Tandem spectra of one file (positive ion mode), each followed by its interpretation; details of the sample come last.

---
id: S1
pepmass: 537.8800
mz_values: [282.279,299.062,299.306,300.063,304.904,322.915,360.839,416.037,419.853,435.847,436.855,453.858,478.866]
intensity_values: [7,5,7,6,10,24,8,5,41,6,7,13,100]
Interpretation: Reads as inorganic or metal-containing ion. (p = 0.80). tR 83.2 min.

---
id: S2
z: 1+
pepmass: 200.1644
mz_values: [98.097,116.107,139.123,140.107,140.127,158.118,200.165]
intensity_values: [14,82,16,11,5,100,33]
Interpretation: Ion C11H22NO2+, likely [M+H]+ of C11H21NO2; structure open. (p = 0.74). tR 82.9 min.
Peaks:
  98.097 = C6H12N+
  116.107 = C6H14NO+ loss of C5H8O
  140.107 = C8H14NO+ loss of C3H8O
  158.118 = C8H16NO2+ loss of C3H6
  200.165 = C11H22NO2+ precursor

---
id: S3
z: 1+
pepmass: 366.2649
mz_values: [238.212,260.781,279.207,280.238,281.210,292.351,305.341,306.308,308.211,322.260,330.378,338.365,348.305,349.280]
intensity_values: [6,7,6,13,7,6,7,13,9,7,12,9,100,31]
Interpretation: Best ion formula, uncertain: C21H36NO4+. This scan alone may not settle the call. Some main peaks are unassigned, so the spectrum may be mixed. tR 82.0 min.

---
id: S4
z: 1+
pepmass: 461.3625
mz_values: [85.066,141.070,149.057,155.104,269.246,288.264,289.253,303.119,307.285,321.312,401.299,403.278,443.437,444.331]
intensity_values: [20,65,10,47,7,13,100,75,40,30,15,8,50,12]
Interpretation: Composition C29H49O4+; not identified further. This scan alone may not settle the call. tR 82.8 min.

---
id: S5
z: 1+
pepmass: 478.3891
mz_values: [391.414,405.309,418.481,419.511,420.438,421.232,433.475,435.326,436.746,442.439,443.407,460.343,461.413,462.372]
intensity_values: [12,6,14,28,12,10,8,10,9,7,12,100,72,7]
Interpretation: Best ion formula, uncertain: C29H52NO4+. This scan alone may not settle the call. Some main peaks are unassigned, so the spectrum may be mixed. tR 82.8 min.

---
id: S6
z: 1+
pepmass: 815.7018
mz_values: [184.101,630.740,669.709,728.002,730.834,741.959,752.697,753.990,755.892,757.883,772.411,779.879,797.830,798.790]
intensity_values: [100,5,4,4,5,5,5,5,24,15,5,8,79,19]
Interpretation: Best ion formula, uncertain: C47H96N2O6P+. This scan alone may not settle the call. tR 82.6 min.

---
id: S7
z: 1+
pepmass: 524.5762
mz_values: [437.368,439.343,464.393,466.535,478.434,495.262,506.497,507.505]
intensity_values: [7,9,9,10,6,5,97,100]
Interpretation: Best ion formula, uncertain: C35H74NO+. This scan alone may not settle the call. tR 81.9 min.

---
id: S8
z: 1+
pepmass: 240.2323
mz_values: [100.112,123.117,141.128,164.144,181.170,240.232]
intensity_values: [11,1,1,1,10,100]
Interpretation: Best ion formula, uncertain: C15H30NO+. (p = 0.64). tR 82.6 min.
Peaks:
  100.112 = C6H14N+
  123.117 = C9H15+
  141.128 = C9H17O+ loss of C6H13N
  240.232 = C15H30NO+ precursor

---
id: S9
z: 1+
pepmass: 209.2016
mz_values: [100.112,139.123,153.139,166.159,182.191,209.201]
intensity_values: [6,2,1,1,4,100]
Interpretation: Ion C13H25N2+, likely [M+H]+ of C13H24N2; structure open. (p = 0.82). tR 82.4 min.
Peaks:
  100.112 = C6H14N+
  139.123 = C8H15N2+ loss of C5H10
  153.139 = C9H17N2+ loss of C4H8
  166.159 = C11H20N+ loss of C2H5N
  182.191 = C12H24N+ loss of HCN
  209.201 = C13H25N2+ precursor

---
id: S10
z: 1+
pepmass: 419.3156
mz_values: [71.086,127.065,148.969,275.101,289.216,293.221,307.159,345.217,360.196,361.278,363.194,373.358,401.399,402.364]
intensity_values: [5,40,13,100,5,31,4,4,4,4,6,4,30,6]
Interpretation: Best ion formula, uncertain: C26H43O4+. This scan alone may not settle the call. Some main peaks are unassigned, so the spectrum may be mixed. tR 83.1 min.

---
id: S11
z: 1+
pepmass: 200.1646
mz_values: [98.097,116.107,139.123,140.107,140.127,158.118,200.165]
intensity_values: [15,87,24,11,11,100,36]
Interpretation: Ion C11H22NO2+, likely [M+H]+ of C11H21NO2; structure open. (p = 0.74). tR 81.8 min.
Peaks:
  98.097 = C6H12N+
  116.107 = C6H14NO+ loss of C5H8O
  140.107 = C8H14NO+ loss of C3H8O
  158.118 = C8H16NO2+ loss of C3H6
  200.165 = C11H22NO2+ precursor

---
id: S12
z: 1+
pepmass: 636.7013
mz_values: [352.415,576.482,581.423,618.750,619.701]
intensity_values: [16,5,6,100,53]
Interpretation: Best ion formula, uncertain: C43H90NO+. tR 83.0 min.

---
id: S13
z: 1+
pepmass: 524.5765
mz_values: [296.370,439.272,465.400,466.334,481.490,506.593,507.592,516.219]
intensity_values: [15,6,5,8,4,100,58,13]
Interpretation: Reads as inorganic or metal-containing ion. (p = 0.80). tR 83.1 min.

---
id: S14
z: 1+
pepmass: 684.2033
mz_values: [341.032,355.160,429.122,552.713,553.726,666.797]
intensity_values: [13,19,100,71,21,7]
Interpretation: Reads as siloxane background ion. This scan alone may not settle the call. (p = 0.93). tR 82.7 min.

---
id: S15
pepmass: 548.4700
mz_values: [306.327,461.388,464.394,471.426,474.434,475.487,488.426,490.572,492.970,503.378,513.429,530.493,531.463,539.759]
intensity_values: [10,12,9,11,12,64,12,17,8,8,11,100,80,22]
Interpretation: Best ion formula, uncertain: C34H62NO4+. This scan alone may not settle the call. tR 83.1 min.

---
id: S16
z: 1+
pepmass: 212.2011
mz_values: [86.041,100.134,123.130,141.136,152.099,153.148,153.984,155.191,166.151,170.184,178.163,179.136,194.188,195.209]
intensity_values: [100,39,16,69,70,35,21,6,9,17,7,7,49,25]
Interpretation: Best ion formula, uncertain: C13H26NO+. This scan alone may not settle the call. Some main peaks are unassigned, so the spectrum may be mixed. tR 83.1 min.

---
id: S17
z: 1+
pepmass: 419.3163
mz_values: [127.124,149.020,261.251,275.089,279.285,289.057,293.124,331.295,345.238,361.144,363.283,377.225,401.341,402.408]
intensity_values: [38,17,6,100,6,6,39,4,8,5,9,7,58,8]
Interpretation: Best ion formula, uncertain: C26H43O4+. This scan alone may not settle the call. Some main peaks are unassigned, so the spectrum may be mixed. tR 82.0 min.

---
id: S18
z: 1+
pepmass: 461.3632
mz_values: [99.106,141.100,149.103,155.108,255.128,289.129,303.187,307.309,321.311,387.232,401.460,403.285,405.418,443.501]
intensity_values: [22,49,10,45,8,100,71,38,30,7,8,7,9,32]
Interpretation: Composition C29H49O4+; not identified further. This scan alone may not settle the call. Some main peaks are unassigned, so the spectrum may be mixed. tR 81.7 min.

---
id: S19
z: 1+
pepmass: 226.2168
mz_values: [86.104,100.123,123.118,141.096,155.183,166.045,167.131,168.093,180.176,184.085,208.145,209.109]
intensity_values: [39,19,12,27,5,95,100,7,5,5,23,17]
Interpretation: Best ion formula, uncertain: C14H28NO+. This scan alone may not settle the call. Some main peaks are unassigned, so the spectrum may be mixed. tR 82.5 min.

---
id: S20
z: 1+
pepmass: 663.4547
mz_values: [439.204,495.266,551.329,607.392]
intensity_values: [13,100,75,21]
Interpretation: [M+H]+ of C42H63O4P; probably Tris(2,4-di-tert-butylphenyl)phosphate, CC(C)(C)c1ccc(OP(=O)(Oc2ccc(C(C)(C)C)cc2C(C)(C)C)Oc2ccc(C(C)(C)C)cc2C(C)(C)C)c(C(C)(C)C)c1 or a near isomer. Class: Organic phosphoric acids and derivatives. (p = 0.75). tR 82.4 min.
Structure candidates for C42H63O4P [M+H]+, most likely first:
  Tris(2,4-di-tert-butylphenyl)phosphate, CC(C)(C)c1ccc(OP(=O)(Oc2ccc(C(C)(C)C)cc2C(C)(C)C)Oc2ccc(C(C)(C)C)cc2C(C)(C)C)c(C(C)(C)C)c1: 0.49
  tris(3,5-ditert-butylphenyl) phosphate, CC(C)(C)c1cc(OP(=O)(Oc2cc(C(C)(C)C)cc(C(C)(C)C)c2)Oc2cc(C(C)(C)C)cc(C(C)(C)C)c2)cc(C(C)(C)C)c1: 0.04
  none of these: 0.47
Peaks:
  439.204 = C26H32O4P+
  495.266 = C30H40O4P+
  551.329 = C34H48O4P+
  607.392 = C38H56O4P+ loss of C4H8

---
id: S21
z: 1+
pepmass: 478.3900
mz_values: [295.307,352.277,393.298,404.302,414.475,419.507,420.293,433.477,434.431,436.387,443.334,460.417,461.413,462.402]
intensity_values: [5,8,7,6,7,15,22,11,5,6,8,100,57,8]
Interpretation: Best ion formula, uncertain: C29H52NO4+. This scan alone may not settle the call. Some main peaks are unassigned, so the spectrum may be mixed. tR 81.7 min.

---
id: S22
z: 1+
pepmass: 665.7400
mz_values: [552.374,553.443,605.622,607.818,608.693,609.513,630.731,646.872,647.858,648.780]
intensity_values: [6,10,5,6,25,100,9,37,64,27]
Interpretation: Reads as inorganic or metal-containing ion. (p = 0.80). tR 82.5 min.

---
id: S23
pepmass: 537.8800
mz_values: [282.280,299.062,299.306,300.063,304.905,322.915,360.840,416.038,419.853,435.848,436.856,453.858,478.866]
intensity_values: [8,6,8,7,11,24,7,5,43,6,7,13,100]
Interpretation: Reads as inorganic or metal-containing ion. (p = 0.80). tR 82.1 min.

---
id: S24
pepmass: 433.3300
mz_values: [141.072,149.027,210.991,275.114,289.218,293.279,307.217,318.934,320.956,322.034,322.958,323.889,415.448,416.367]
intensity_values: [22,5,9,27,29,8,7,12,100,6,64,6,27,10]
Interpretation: Best ion formula, uncertain: C27H45O4+. This scan alone may not settle the call. Some main peaks are unassigned, so the spectrum may be mixed. tR 82.9 min.

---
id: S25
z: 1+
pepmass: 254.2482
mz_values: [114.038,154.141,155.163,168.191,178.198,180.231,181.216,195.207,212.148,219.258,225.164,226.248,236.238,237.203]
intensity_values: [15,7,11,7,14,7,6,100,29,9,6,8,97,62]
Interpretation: Best ion formula, uncertain: C16H32NO+. This scan alone may not settle the call. Some main peaks are unassigned, so the spectrum may be mixed. tR 82.5 min.

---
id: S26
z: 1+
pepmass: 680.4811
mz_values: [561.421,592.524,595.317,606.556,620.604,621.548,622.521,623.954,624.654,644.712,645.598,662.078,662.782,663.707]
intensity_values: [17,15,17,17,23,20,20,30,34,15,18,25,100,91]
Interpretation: Best ion formula, uncertain: C42H67NO4P+. This ion alone may not settle the call. tR 83.1 min.

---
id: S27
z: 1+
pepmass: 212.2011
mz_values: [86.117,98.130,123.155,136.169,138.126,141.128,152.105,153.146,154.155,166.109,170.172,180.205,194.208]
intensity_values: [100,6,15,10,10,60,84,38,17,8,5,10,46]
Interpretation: Best ion formula, uncertain: C13H26NO+. This scan alone may not settle the call. Some main peaks are unassigned, so the spectrum may be mixed. tR 82.0 min.

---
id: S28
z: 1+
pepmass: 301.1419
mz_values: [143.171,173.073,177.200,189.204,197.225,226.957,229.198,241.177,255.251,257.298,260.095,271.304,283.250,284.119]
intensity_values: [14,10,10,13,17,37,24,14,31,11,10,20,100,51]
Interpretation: Best ion formula, uncertain: C16H22NaO4+. This scan alone may not settle the call. tR 81.6 min.

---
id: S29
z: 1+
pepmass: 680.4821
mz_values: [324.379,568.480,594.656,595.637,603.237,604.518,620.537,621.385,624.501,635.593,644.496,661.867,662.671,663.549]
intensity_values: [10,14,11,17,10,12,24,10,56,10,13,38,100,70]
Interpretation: Best ion formula, uncertain: C42H67NO4P+. This ion alone may not settle the call. tR 81.8 min.

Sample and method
Sample origin: Homo sapiens
Mass spectrometer: LTQ Orbitrap Velos
Study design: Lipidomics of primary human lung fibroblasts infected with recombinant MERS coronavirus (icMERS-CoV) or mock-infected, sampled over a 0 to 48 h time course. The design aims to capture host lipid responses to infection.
Treatment: icMERS-CoV infection
Method: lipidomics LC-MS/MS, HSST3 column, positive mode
Material: primary lung fibroblasts
Time: 12 h
Project: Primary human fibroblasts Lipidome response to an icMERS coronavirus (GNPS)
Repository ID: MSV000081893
